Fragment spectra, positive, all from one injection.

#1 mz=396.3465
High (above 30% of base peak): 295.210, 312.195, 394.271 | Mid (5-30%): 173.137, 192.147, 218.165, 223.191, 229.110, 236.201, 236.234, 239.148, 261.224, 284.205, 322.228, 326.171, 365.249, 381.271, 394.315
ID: Ion formula probably C24H46NO3+. Much of the strong signal is not assigned to this ion. It comes off at 514 s.

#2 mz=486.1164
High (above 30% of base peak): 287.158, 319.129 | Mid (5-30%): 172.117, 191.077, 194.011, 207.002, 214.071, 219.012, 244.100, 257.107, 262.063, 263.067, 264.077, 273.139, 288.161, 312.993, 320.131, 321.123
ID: Formula candidates: C19H24N3O10S+ 0.22. It comes off at 518 s.

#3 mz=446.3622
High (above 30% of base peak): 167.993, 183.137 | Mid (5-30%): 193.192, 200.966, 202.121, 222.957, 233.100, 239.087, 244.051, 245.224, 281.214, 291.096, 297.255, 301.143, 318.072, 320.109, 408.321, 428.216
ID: Ion formula probably C28H48NO3+. Much of the strong signal is not assigned to this ion. It comes off at 547 s.

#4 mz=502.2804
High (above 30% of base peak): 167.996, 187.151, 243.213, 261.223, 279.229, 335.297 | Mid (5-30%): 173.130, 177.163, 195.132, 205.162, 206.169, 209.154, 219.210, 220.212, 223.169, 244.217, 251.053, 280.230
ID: Ion formula probably C29H36N5O3+. This ion alone may not settle the call. It comes off at 613 s.

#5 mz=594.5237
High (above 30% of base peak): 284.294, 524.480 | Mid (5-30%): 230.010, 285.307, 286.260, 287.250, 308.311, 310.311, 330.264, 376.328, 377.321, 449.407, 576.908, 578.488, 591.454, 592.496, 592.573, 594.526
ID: Ion formula probably C40H68NO2+. It comes off at 649 s.

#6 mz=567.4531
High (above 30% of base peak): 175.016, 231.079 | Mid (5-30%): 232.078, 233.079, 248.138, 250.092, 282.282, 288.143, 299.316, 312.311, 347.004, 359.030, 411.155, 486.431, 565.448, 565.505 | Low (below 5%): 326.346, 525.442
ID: Ion formula probably C36H64KO2+. This ion alone may not settle the call. It comes off at 675 s.
Assigned peaks: 525.442 C34H62KO+ (C2H2O lost); 231.079 C12H16KO2+; 175.016 C8H8KO2+

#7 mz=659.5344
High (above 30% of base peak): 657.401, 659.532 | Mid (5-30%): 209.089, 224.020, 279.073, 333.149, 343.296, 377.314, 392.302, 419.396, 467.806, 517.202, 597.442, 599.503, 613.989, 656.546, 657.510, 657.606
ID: Ion formula probably C38H72N2NaO5+. This ion alone may not settle the call. It comes off at 677 s.

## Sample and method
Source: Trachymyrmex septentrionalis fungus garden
MS platform: maXis
Study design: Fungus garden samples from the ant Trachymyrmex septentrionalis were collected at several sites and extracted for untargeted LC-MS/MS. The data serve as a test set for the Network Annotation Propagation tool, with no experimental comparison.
Method: C18 reversed phase, ESI, maXis Q-TOF
Extract: dichloromethane/methanol
Material: fungus garden
Data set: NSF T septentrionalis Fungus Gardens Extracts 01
